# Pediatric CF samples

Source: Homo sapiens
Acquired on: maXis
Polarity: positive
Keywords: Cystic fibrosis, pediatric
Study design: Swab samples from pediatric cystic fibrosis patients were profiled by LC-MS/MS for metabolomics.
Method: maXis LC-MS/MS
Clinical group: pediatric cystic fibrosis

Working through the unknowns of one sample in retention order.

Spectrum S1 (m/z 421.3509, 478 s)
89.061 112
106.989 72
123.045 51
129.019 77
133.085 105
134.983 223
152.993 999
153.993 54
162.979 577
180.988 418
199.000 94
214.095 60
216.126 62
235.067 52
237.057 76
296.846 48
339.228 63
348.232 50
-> Tentative composition C23H49O6+. This spectrum alone may not be enough to confirm it. Much of the strong signal is not assigned to this ion.

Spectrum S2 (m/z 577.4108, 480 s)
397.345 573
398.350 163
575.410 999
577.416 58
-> Tentative composition C34H57O7+. This scan alone may not settle the call. Much of the strong signal is not assigned to this ion.

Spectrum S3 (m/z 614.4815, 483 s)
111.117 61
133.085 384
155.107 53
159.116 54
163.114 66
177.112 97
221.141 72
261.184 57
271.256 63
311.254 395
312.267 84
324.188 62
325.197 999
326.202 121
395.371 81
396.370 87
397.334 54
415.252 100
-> Tentative composition C31H68NO10+. This scan alone may not settle the call.

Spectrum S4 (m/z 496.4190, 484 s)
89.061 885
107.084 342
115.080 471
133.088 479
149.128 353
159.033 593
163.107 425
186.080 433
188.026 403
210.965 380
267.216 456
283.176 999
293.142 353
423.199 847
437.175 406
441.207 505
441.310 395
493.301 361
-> Tentative composition C26H58NO7+. Much of the strong signal is not assigned to this ion.

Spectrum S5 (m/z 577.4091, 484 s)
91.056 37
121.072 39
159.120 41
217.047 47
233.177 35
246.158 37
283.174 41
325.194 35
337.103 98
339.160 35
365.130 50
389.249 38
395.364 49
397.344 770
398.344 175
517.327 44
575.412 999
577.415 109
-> Tentative composition C34H57O7+. This scan alone may not settle the call.

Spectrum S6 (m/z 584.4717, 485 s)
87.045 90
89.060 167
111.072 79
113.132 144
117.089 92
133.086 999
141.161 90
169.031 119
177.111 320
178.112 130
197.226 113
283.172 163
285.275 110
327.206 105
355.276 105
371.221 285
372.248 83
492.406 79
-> [M+NH4]+ of C30H62O9; probably CCCCCCCCCCCCCCOCCOCCOCCOCCOCCOCCOCCOCCO or a near isomer. Likely class: Organooxygen compounds.
Peak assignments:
  197.226 = C14H29+
  177.111 = C8H17O4+
  133.086 = C6H13O3+
  113.132 = C8H17+
  89.060 = C4H9O2+
Structure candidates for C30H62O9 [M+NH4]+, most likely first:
  0.71 CCCCCCCCCCCCCCOCCOCCOCCOCCOCCOCCOCCOCCO
  0.29 other

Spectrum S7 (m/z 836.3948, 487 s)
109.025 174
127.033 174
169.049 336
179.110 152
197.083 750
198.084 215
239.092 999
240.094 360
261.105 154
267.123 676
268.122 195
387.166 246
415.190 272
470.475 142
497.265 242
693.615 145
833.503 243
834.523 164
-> Not annotated.

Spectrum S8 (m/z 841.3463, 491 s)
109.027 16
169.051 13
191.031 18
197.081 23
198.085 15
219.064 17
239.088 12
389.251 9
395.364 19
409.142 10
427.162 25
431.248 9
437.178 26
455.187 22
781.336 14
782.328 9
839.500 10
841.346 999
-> Tentatively CC(=O)OCC1(OC2OC(COC(=O)C(C)C)C(OC(=O)C(C)C)C(OC(=O)C(C)C)C2OC(=O)C(C)C)OC(COC(=O)C(C)C)C(OC(C)=O)C1OC(C)=O or a related isomer (C38H58O19, [M+Na]+). Likely class: Organooxygen compounds. Another ion of the same compound would help confirm this.
Peak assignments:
  841.346 = precursor
  782.328 = C36H55NaO17+•
  455.187 = C20H32NaO10+
  431.248 = C18H39O11+
  409.142 = C27H21O4+
  239.088 = C10H16NaO5+
  219.064 = C12H11O4+
  197.081 = C10H13O4+
  191.031 = C8H8NaO4+

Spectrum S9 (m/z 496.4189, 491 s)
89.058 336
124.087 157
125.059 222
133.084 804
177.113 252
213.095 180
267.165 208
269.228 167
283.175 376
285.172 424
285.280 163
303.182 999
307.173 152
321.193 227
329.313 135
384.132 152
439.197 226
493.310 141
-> Tentative composition C26H58NO7+. Much of the strong signal is not assigned to this ion.

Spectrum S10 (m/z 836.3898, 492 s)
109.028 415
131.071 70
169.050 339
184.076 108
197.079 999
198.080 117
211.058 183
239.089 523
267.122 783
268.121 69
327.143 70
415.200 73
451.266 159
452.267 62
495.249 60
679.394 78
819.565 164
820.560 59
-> The ion is C38H62NO19+. This scan alone may not settle the call.

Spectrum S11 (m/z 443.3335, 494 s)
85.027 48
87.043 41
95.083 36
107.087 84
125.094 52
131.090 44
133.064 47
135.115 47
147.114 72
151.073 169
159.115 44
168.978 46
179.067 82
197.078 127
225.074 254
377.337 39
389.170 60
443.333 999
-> No annotation.

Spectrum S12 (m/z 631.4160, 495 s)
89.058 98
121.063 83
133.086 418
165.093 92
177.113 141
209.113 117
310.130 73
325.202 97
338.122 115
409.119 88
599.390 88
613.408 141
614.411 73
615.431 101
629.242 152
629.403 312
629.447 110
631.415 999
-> Tentative composition C35H60NaO8+. Another ion of the same compound would help confirm this.

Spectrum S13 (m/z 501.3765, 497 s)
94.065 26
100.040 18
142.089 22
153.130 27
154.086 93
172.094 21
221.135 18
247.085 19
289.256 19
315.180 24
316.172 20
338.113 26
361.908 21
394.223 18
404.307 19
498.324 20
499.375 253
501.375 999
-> By mass alone: 154.086 C8H12NO2+, 100.040 C4H6NO2+, 94.065 C6H8N+.

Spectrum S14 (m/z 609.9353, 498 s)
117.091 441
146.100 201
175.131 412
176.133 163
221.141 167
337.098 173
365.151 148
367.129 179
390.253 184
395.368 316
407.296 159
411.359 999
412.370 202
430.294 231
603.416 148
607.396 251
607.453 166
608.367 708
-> By mass alone: 117.091 C6H13O2+.

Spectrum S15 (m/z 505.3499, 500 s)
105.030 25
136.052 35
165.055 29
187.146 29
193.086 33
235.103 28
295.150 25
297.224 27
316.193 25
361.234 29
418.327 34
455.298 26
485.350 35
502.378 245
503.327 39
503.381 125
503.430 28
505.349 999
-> Tentative composition C30H49O6+. This scan alone may not settle the call.
